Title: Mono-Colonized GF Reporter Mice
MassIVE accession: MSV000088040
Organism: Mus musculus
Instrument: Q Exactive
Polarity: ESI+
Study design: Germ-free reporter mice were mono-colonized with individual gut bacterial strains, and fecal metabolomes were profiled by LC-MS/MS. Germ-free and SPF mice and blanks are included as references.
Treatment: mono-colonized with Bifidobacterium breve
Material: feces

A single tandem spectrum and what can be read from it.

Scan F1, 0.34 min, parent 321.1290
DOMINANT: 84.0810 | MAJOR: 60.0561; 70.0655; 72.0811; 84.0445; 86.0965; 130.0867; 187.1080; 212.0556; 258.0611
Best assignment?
Ion formula probably C12H21N2O8+.
Assigned peaks: m/z 70.0655 C4H8N+; m/z 72.0811 C4H10N+; m/z 84.0445 C4H6NO+; m/z 84.0810 C5H10N+; m/z 86.0965 C5H12N+; m/z 130.0867 C6H12NO2+; m/z 187.1080 C8H15N2O3+; m/z 212.0556 C9H10NO5+; m/z 258.0611 C10H12NO7+ (C2H9NO lost)
